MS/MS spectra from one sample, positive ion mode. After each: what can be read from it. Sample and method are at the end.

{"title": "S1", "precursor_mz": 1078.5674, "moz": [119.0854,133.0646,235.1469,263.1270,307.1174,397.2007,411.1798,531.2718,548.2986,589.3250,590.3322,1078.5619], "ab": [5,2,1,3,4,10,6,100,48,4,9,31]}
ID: Ion formula probably C66H80NO12+. Another ion of the same compound would help confirm this. Some main peaks are unassigned, so the spectrum may be mixed. RT 2.1 min.

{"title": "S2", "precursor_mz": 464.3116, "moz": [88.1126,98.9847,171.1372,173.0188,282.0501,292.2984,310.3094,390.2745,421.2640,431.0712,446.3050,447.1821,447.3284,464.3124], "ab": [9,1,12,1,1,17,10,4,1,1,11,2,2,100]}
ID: Probably LPE O-18:2, C23H46NO6P, as [M+H]+. RT 2.1 min.
Peak assignments: m/z 88.1126 C5H14N+; m/z 171.1372 C10H19O2+; m/z 292.2984 C20H38N+; m/z 310.3094 C20H40NO+; m/z 390.2745 C20H41NO4P+ loss of C3H6O2; m/z 446.3050 C23H45NO5P+ loss of H2O; m/z 464.3124 C23H47NO6P+ precursor

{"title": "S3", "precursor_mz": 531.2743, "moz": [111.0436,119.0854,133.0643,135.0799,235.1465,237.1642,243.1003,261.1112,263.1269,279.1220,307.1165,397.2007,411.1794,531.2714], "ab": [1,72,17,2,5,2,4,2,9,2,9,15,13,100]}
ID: Ion formula probably C33H39O6+. Another ion of the same compound would help confirm this. RT 2.1 min.
Peak assignments: m/z 119.0854 C9H11+; m/z 133.0643 C9H9O+; m/z 235.1465 C18H19+; m/z 243.1003 C15H15O3+; m/z 263.1269 C15H19O4+; m/z 307.1165 C16H19O6+; m/z 397.2007 C24H29O5+; m/z 411.1794 C24H27O6+; m/z 531.2714 C33H39O6+ precursor

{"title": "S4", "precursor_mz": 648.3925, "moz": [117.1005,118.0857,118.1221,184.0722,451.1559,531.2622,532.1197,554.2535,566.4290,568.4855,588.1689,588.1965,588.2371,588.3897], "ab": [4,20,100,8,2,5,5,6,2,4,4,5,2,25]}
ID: Low-mass fragments fit 118.1221 C6H16NO+, 118.0857 C5H12NO2+. No confident formula. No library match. RT 2.1 min.

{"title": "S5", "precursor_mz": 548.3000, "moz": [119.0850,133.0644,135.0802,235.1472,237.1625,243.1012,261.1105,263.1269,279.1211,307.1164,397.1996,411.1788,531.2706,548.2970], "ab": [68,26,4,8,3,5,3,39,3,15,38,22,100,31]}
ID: C33H42NO6+; most likely C33H38O6 as [M+NH4]+. No structure assigned. RT 2.2 min.
Peak assignments: m/z 119.0850 C9H11+; m/z 133.0644 C9H9O+; m/z 135.0802 C9H11O+; m/z 235.1472 C18H19+; m/z 243.1012 C15H15O3+; m/z 263.1269 C15H19O4+; m/z 307.1164 C16H19O6+; m/z 397.1996 C24H29O5+; m/z 411.1788 C24H27O6+; m/z 531.2706 C33H39O6+ loss of NH3; m/z 548.2970 C33H42NO6+ precursor

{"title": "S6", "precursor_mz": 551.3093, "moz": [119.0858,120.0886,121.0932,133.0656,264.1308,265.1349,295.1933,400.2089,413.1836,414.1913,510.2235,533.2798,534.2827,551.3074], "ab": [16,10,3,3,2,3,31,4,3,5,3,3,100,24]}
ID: Neutral losses: NH3 to 534.2827. Low-mass fragments fit 119.0858 C9H11+. Tentative formulas, best first: C32H43N2O6+ (83% of fragment height). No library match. RT 2.2 min.

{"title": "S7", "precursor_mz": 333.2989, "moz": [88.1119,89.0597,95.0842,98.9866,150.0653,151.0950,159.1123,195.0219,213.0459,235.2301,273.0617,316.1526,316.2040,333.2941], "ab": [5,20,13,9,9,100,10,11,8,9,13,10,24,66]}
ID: Ion formula probably C19H41O4+. This spectrum alone may not be enough to confirm it. RT 2.2 min.

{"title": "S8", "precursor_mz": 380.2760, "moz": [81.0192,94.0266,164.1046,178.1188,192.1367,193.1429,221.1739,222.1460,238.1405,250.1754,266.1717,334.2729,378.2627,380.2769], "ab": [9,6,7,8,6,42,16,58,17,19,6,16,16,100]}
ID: Tentative formulas, best first: C17H38N3O6+ (85% of fragment height). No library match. RT 2.2 min.

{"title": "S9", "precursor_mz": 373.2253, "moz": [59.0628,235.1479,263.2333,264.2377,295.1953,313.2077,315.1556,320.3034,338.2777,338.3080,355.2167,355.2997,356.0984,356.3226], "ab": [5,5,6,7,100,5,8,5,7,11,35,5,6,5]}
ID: Tentative formulas, best first: C17H33N4O3S+ (43% of fragment height); C19H34ClN2O3+ (39% of fragment height). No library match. RT 2.2 min.

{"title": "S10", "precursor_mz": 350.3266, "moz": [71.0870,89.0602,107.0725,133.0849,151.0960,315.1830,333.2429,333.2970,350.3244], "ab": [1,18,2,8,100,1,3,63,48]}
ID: Tentatively 2-[2-(2-tridecoxyethoxy)ethoxy]ethanol, CCCCCCCCCCCCCOCCOCCOCCO or a related isomer (C19H40O4, [M+NH4]+). Likely class: Organooxygen compounds. RT 2.3 min.
Possible structures for C19H40O4 [M+NH4]+ (probability): 0.51 2-[2-(2-tridecoxyethoxy)ethoxy]ethanol, CCCCCCCCCCCCCOCCOCCOCCO; 0.49 something else
Peak assignments: m/z 151.0960 C6H15O4+; m/z 350.3244 C19H44NO4+ precursor

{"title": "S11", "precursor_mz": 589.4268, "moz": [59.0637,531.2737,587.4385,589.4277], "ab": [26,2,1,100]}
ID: Ion formula C30H62NaO9+; adduct and structure open. Another ion of the same compound would help confirm this. RT 2.3 min.

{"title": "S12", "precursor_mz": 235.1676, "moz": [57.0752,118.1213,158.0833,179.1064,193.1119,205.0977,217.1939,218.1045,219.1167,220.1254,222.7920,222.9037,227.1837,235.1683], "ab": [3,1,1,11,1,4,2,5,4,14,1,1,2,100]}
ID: Ion formula C15H23O2+; adduct and structure open. RT 2.3 min.

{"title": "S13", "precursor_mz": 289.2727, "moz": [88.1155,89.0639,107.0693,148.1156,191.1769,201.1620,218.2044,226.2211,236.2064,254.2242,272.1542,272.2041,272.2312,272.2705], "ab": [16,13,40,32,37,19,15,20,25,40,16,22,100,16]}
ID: Low-mass fragments fit 107.0693 C4H11O3+. No confident formula. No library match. RT 2.3 min.

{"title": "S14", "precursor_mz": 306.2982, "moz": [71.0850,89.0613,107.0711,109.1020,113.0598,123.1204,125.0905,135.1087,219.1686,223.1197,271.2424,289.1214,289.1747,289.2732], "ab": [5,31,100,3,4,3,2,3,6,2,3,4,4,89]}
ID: Neutral losses: NH3 to 289.2732. No confident formula. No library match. RT 2.3 min.

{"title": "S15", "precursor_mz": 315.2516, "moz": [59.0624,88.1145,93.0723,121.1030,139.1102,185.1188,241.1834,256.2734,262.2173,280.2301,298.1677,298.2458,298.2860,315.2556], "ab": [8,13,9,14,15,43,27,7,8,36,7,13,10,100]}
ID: No confident formula. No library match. RT 2.3 min.

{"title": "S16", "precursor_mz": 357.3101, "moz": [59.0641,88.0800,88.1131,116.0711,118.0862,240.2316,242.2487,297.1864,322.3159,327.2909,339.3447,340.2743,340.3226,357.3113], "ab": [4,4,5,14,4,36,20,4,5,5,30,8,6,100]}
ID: Tentatively CCCCCCCCCCCCCNCC(=O)NC(C(=O)O)C(C)C or a related isomer (C20H40N2O3, [M+H]+). RT 2.3 min.
Possible structures for C20H40N2O3 [M+H]+ (probability): 0.53 CCCCCCCCCCCCCNCC(=O)NC(C(=O)O)C(C)C; 0.47 something else
Peak assignments: m/z 116.0711 C5H10NO2+; m/z 118.0862 C5H12NO2+; m/z 240.2316 C15H30NO+; m/z 242.2487 C15H32NO+; m/z 357.3113 C20H41N2O3+ precursor

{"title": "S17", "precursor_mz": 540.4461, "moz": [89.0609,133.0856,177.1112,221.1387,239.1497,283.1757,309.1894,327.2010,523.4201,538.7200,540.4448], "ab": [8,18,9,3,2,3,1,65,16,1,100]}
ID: C28H62NO8+; most likely C28H58O8 as [M+NH4]+. No structure assigned. RT 2.3 min.
Possible structures for C28H58O8 [M+NH4]+ (probability): 0.26 CCCCCCCCCCCCCCOCCOCCOCCOCCOCCOCCOCCO; 0.06 CCCCCCCCCCCCC(C)OCCOCCOCCOCCOCCOCCOCCO (in silico); 0.68 something else
Peak assignments: m/z 283.1757 C12H27O7+; m/z 327.2010 C14H31O8+; m/z 523.4201 C28H59O8+ loss of NH3; m/z 540.4448 C28H62NO8+ precursor

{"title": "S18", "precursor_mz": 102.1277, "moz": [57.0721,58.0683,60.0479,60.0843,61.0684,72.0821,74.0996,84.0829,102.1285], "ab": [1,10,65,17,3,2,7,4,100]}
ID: Ion formula probably C6H16N+. RT 2.4 min.

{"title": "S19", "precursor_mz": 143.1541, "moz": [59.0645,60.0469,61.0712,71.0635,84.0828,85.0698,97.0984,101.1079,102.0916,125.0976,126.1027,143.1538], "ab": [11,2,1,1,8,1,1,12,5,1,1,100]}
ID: Ion formula probably C8H19N2+. Another ion of the same compound would help confirm this. RT 2.4 min.

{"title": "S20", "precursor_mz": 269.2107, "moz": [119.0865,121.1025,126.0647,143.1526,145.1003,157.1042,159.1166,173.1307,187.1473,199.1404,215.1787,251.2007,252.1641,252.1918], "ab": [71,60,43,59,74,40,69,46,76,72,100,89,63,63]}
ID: Neutral losses: H2O to 251.2007, 3 H2O to 215.1787. Tentative formulas, best first: C16H29O3+ (46% of fragment height). Assuming C16H29O3+: assigned ions: 251.2007 C16H27O2+, 215.1787 C16H23+, 187.1473 C14H19+, 145.1003 C11H13+, 119.0865 C9H11+. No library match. RT 2.4 min.

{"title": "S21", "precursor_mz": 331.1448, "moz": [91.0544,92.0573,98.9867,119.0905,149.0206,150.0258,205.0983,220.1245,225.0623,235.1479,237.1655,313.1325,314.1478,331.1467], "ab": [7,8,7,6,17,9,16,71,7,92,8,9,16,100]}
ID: Tentative formulas, best first: C18H20FN2O3+ (62% of fragment height). If right, neutral C18H19FN2O3, [M+H]+. Assuming C18H20FN2O3+: fragment formulas: 313.1325 C18H18FN2O2+, 235.1479 C15H20FO+, 98.9867 C4FO2+. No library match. RT 2.4 min.

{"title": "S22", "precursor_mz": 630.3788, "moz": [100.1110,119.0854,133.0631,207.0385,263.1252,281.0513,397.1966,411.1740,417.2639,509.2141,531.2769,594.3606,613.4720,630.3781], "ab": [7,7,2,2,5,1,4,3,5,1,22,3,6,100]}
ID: Neutral losses: 2 H2O to 594.3606. Low-mass fragments fit 119.0854 C9H11+, 100.1110 C6H14N+. No confident formula. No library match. RT 2.4 min.

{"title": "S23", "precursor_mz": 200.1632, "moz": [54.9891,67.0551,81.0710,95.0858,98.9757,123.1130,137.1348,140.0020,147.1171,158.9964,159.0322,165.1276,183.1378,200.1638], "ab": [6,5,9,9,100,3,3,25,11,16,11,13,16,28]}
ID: Ion formula probably C11H22NO2+. This spectrum alone may not be enough to confirm it. Some main peaks are unassigned, so the spectrum may be mixed. RT 2.4 min.

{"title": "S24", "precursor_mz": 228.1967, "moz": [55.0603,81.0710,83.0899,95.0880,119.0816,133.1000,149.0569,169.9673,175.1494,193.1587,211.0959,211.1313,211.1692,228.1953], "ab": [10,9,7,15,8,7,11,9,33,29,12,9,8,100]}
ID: Ion formula C13H26NO2+; adduct and structure open. RT 2.4 min.

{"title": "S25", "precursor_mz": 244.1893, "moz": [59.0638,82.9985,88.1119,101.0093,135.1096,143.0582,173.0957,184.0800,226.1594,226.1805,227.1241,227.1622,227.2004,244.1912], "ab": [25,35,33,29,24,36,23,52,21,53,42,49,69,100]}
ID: Ion formula C13H26NO3+; adduct and structure open. A better scan would help confirm this. RT 2.4 min.

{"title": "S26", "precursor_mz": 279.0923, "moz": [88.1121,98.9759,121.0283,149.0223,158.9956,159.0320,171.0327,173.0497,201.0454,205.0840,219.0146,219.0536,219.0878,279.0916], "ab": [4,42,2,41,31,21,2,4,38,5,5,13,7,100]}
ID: Ion formula C18H16OP+; adduct and structure open. Some main peaks are unassigned, so the spectrum may be mixed. RT 2.4 min.

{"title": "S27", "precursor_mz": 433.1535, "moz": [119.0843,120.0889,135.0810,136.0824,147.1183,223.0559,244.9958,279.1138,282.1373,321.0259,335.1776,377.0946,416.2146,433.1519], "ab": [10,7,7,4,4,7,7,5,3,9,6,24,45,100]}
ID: Neutral losses: H3PO4 to 335.1776. Low-mass fragments fit 135.0810 C9H11O+. No confident formula. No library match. RT 2.4 min.

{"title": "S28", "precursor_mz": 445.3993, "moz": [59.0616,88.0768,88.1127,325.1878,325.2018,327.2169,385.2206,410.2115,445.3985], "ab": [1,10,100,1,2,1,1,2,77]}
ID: Low-mass fragments fit 88.1127 C5H14N+. Tentative formulas, best first: C25H53N2O4+ (49% of fragment height). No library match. RT 2.4 min.

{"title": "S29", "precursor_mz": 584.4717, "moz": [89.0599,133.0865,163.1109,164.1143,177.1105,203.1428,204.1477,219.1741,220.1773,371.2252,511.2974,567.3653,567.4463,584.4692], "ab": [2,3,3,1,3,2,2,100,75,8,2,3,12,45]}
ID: Ion formula probably C30H66NO9+. A better scan would help confirm this. RT 2.4 min.
Possible structures for C30H62O9 [M+NH4]+ (probability): 0.27 CCCCCCCCCCCCCCOCCOCCOCCOCCOCCOCCOCCOCCO; 0.03 CCCCCCCCCCCCC(C)OCCOCCOCCOCCOCCOCCOCCOCCO (in silico); 0.70 something else
Peak assignments: m/z 219.1741 C15H23O+; m/z 371.2252 C16H35O9+; m/z 567.4463 C30H63O9+ loss of NH3; m/z 584.4692 C30H66NO9+ precursor

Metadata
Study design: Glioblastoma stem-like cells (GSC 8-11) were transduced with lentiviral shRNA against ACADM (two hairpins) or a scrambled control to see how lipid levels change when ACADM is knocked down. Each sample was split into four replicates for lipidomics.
Run type: pooled QC
Project: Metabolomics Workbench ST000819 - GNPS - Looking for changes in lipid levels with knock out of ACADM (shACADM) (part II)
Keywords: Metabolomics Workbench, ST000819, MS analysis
